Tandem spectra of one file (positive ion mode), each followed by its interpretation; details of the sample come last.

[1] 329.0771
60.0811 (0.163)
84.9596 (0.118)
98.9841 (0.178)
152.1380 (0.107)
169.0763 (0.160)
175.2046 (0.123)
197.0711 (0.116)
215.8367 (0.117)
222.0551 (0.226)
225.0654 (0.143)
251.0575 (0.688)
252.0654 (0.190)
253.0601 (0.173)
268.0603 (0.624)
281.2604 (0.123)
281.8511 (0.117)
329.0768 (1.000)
Tentative formulas, best first: C16H13N2O6+ 0.79. If right, neutral C16H12N2O6, [M+H]+. If C16H13N2O6+: assigned ions: 268.0603 C15H10NO4+, 252.0654 C15H10NO3+, 225.0654 C13H9N2O2+, 222.0551 C14H8NO2+, 197.0711 C12H9N2O+, 169.0763 C11H9N2+. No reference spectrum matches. Eluted at 559 s. Energy setting: 35.

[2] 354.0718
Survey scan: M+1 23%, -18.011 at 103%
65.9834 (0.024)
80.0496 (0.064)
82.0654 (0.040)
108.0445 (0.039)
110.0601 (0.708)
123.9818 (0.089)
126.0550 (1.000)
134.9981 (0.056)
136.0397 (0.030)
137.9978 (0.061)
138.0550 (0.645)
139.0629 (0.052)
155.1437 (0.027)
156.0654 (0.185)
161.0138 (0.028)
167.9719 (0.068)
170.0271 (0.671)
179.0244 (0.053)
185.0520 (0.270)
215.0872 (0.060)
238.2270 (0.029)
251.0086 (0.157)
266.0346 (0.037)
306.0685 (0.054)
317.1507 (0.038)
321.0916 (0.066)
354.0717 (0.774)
Tentatively 4'-O-Demethyl pantoprazole sulfide, COc1c(CSc2nc3ccc(OC(F)F)cc3[nH]2)[nH]ccc1=O (C15H13F2N3O3S, [M+H]+). Eluted at 558 s. Energy setting: 35.
Peak formulas, by exact mass: 80.0496 C5H6N+; 110.0601 C6H8NO+; 126.0550 C6H8NO2+; 138.0550 C7H8NO2+; 170.0271 C7H8NO2S+; 251.0086 C11H5F2N2OS+; 306.0685 C14H10F2N3O3+; 354.0717 precursor
Structure candidates for C15H13F2N3O3S [M+H]+, most likely first: 4'-O-Demethyl pantoprazole sulfide, COc1c(CSc2nc3ccc(OC(F)F)cc3[nH]2)[nH]ccc1=O 0.69; none of these 0.31

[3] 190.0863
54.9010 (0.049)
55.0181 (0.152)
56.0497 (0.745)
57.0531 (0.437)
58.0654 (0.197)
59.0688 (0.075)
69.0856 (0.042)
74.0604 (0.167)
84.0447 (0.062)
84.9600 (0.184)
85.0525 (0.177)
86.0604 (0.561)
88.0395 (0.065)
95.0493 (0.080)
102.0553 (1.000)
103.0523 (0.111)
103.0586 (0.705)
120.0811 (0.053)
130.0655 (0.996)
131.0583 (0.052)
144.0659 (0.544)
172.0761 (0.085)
Mass differences fit C2H4O2 to 130.0655. Low-mass fragments fit 130.0655 C9H8N+, 120.0811 C8H10N+, 95.0493 C6H7O+, 84.0447 C4H6NO+, 58.0654 C3H8N+, 56.0497 C3H6N+, 55.0181 C3H3O+. Often a marker: 130.0655 (indole methylene); isomers are possible. No confident formula. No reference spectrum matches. The spectrum may be mixed. Eluted at 563 s. Energy setting: 35.

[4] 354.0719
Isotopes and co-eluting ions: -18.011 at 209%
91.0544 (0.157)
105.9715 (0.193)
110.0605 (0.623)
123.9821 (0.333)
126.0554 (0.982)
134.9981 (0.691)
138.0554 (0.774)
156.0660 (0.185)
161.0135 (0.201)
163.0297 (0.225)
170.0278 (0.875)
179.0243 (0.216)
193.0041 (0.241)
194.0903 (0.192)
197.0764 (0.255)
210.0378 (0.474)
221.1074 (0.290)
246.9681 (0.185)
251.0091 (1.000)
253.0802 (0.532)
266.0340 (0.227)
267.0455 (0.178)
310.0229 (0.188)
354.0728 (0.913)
Tentatively 4'-O-Demethyl pantoprazole sulfide, COc1c(CSc2nc3ccc(OC(F)F)cc3[nH]2)[nH]ccc1=O (C15H13F2N3O3S, [M+H]+). Eluted at 562 s. Energy setting: 35.
Peak formulas, by exact mass: 194.0903 C12H12F2+•; 251.0091 C11H5F2N2OS+; 253.0802 C12H14FN2OS+; 310.0229 C13H8F2N2O3S+•; 354.0728 precursor
Structure candidates for C15H13F2N3O3S [M+H]+, most likely first: 4'-O-Demethyl pantoprazole sulfide, COc1c(CSc2nc3ccc(OC(F)F)cc3[nH]2)[nH]ccc1=O 0.60; none of these 0.40

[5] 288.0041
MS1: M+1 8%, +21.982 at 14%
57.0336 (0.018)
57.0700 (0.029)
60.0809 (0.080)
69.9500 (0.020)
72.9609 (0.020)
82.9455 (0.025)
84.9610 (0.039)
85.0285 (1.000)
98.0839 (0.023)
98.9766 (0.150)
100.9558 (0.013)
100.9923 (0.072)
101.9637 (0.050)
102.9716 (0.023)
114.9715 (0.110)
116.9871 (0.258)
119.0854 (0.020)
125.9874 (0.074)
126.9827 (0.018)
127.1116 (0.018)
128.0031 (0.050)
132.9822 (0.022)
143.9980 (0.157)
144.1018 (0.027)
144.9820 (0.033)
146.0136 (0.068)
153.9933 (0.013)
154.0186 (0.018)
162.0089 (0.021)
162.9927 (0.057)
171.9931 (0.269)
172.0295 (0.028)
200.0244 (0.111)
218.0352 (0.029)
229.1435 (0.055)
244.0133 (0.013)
Low-mass fragments fit 85.0285 C4H5O2+, 60.0809 C3H10N+. Often a marker: 85.0285 (the acylcarnitine marker); isomers are possible. No confident formula. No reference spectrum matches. Eluted at 563 s. Energy setting: 35.

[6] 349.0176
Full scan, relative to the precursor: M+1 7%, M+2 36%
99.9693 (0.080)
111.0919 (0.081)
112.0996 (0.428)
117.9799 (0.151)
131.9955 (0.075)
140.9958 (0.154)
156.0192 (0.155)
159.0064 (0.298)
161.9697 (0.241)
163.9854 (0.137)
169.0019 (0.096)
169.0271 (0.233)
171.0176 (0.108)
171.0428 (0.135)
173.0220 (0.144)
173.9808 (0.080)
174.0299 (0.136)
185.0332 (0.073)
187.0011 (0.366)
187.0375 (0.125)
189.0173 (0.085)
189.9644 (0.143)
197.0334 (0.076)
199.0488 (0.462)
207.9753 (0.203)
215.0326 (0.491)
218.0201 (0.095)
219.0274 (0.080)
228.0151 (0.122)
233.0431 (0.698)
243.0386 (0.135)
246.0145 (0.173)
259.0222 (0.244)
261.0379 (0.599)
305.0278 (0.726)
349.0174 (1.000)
Mass differences fit CO2 to 305.0278. Low-mass fragments fit 111.0919 C6H11N2+. No confident formula. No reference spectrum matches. Eluted at 562 s. Energy setting: 35.

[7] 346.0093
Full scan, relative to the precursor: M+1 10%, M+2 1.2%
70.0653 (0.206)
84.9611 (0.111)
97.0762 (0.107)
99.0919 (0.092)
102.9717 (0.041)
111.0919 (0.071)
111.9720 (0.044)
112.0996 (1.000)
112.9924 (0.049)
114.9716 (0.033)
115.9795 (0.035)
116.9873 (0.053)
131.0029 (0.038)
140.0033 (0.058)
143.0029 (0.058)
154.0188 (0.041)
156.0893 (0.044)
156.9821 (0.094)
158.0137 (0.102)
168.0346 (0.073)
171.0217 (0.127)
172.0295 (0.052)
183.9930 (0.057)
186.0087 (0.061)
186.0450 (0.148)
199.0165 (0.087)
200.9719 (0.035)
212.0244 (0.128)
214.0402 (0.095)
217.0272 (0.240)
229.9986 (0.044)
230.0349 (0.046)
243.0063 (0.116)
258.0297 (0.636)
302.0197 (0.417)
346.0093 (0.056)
Mass differences fit CO2 to 302.0197. Low-mass fragments fit 111.0919 C6H11N2+, 99.0919 C5H11N2+, 97.0762 C5H9N2+, 70.0653 C4H8N+. Often a marker: 70.0653 (proline immonium); isomers are possible. No confident formula. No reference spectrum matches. Eluted at 556 s. Energy setting: 35.

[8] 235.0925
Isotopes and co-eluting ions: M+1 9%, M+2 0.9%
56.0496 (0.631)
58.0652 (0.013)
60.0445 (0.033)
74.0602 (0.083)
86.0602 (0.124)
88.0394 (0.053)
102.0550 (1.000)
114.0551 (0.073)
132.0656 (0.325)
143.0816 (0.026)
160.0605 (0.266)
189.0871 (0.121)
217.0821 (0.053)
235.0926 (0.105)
[M+H]+ of C8H14N2O6, probably Ethylenediaminetriacetic acid, O=C(O)CNCCN(CC(=O)O)CC(=O)O. Likely class: Carboxylic acids and derivatives. Eluted at 558 s. Energy setting: 35.
Peak formulas, by exact mass: 56.0496 C3H6N+; 74.0602 C3H8NO+; 86.0602 C4H8NO+; 88.0394 C3H6NO2+; 102.0550 C4H8NO2+ (*CCNCC(=O)O); 114.0551 C5H8NO2+; 132.0656 C5H10NO3+; 160.0605 C6H10NO4+ (*CCN(CC(=O)O)CC(=O)O); 189.0871 C7H13N2O4+; 217.0821 C8H13N2O5+; 235.0926 precursor
Structure candidates for C8H14N2O6 [M+H]+, most likely first: Ethylenediaminetriacetic acid, O=C(O)CNCCN(CC(=O)O)CC(=O)O 0.71; none of these 0.29

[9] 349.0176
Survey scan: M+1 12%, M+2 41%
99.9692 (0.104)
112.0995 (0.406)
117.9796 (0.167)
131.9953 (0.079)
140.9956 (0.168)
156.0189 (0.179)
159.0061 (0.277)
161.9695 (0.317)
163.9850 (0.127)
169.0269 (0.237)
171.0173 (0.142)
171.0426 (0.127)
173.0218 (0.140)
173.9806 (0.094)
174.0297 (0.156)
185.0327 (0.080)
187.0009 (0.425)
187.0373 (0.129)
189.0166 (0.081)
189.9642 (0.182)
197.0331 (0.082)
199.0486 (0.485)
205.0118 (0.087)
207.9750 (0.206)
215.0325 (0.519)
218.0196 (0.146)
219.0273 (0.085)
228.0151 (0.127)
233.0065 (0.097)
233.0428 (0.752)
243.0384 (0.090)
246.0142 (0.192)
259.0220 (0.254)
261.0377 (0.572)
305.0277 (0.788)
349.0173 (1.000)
Mass differences fit CO2 to 305.0277. No confident formula. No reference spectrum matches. Eluted at 557 s. Energy setting: 35.

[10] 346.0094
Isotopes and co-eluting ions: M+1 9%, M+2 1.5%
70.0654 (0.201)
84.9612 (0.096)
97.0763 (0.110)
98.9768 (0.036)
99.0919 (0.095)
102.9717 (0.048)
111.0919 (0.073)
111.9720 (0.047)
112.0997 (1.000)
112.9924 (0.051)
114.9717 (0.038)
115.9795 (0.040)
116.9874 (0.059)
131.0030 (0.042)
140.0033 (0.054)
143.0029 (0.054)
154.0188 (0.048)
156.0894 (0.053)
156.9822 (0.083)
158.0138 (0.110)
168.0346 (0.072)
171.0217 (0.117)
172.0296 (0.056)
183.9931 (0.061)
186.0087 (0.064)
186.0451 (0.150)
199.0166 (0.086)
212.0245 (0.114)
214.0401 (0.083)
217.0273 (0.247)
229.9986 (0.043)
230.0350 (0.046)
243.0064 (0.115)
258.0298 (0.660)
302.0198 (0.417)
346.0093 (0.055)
Mass differences fit CO2 to 302.0198. Low-mass fragments fit 111.0919 C6H11N2+, 99.0919 C5H11N2+, 97.0763 C5H9N2+, 70.0654 C4H8N+. Often a marker: 70.0654 (proline immonium); isomers are possible. No confident formula. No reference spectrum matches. Eluted at 560 s. Energy setting: 35.

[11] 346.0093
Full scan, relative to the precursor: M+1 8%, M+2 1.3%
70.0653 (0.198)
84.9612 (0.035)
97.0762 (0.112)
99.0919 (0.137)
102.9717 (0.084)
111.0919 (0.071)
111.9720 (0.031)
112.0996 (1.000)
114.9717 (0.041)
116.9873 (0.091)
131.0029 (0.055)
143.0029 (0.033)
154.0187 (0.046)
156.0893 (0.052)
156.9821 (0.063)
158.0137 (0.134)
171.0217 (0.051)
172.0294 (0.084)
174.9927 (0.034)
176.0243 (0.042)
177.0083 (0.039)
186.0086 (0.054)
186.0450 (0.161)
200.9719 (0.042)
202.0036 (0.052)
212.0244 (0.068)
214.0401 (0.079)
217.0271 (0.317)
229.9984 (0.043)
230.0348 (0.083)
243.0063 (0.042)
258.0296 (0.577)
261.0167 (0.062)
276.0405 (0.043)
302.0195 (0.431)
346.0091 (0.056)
Mass differences fit CO2 to 302.0195. Low-mass fragments fit 111.0919 C6H11N2+, 99.0919 C5H11N2+, 97.0762 C5H9N2+, 70.0653 C4H8N+. Often a marker: 70.0653 (proline immonium); isomers are possible. No confident formula. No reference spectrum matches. Eluted at 563 s. Energy setting: 35.

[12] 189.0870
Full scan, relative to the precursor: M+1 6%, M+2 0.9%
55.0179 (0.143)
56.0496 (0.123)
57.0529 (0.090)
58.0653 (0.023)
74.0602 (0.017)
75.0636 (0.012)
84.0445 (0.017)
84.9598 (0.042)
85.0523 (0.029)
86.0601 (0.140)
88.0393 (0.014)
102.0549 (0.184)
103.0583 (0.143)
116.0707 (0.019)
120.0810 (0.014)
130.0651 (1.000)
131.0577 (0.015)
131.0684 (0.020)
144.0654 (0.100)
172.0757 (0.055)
The ion is C7H13N2O4+. This scan alone may not settle the call. Much of the strong signal is not assigned to this ion. Eluted at 560 s. Energy setting: 35.

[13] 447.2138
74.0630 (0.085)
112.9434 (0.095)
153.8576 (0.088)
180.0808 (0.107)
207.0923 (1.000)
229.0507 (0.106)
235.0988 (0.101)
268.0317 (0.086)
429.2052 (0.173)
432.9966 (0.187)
Tentatively Olmesartan, CCCc1nc(C(C)(C)O)c(C(=O)O)n1Cc1ccc(-c2ccccc2-c2nn[nH]n2)cc1 (C24H26N6O3, [M+H]+). Likely class: Benzene and substituted derivatives. Eluted at 560 s. Energy setting: 35.
Peak formulas, by exact mass: 180.0808 C13H10N+; 207.0923 C14H11N2+; 235.0988 C14H11N4+
Structure candidates for C24H26N6O3 [M+H]+, most likely first: Olmesartan, CCCc1nc(C(C)(C)O)c(C(=O)O)n1Cc1ccc(-c2ccccc2-c2nn[nH]n2)cc1 0.62; none of these 0.38

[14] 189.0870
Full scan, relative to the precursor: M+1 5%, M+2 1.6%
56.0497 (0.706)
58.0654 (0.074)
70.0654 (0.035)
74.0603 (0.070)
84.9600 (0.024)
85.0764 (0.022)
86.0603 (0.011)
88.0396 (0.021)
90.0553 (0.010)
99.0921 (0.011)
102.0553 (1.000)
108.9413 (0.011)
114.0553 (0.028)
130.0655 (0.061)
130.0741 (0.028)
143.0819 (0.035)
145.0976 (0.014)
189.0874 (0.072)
Tentatively 2-[3-(carboxymethyl)imidazolidin-1-yl]acetic acid, O=C(O)CN1CCN(CC(=O)O)C1 (C7H12N2O4, [M+H]+). Likely class: Carboxylic acids and derivatives. Eluted at 556 s. Energy setting: 35.
Peak formulas, by exact mass: 56.0497 C3H6N+; 58.0654 C3H8N+; 74.0603 C3H8NO+; 102.0553 C4H8NO2+; 189.0874 precursor
Structure candidates for C7H12N2O4 [M+H]+, most likely first: 2-[3-(carboxymethyl)imidazolidin-1-yl]acetic acid, O=C(O)CN1CCN(CC(=O)O)C1 0.62; none of these 0.38

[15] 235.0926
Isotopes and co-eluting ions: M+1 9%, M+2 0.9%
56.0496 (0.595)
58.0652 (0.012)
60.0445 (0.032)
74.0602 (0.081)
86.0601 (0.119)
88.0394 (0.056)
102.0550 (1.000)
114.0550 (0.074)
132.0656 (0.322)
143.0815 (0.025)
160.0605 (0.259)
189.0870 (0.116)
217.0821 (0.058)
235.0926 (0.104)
[M+H]+ of C8H14N2O6, probably Ethylenediaminetriacetic acid, O=C(O)CNCCN(CC(=O)O)CC(=O)O. Likely class: Carboxylic acids and derivatives. Eluted at 561 s. Energy setting: 35.
Peak formulas, by exact mass: 56.0496 C3H6N+; 74.0602 C3H8NO+; 86.0601 C4H8NO+; 88.0394 C3H6NO2+; 102.0550 C4H8NO2+ (*CCNCC(=O)O); 114.0550 C5H8NO2+; 132.0656 C5H10NO3+; 160.0605 C6H10NO4+ (*CCN(CC(=O)O)CC(=O)O); 189.0870 C7H13N2O4+; 217.0821 C8H13N2O5+; 235.0926 precursor
Structure candidates for C8H14N2O6 [M+H]+, most likely first: Ethylenediaminetriacetic acid, O=C(O)CNCCN(CC(=O)O)CC(=O)O 0.71; none of these 0.29

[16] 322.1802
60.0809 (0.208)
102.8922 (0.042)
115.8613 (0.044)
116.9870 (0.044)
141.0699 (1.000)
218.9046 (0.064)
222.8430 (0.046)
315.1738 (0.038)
Low-mass fragments fit 141.0699 C11H9+, 60.0809 C3H10N+. No confident formula. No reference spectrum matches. Eluted at 561 s. Energy setting: 35.

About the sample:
MS platform: Thermo Orbitrap ID-X tribrid
Run details: run type: pooled QC; chromatography: Reversed phase; Thermo Accucore C18 (100 2.1mm, 2.6um); material: Blood (plasma)
Study: Metabolomics of COVID patients
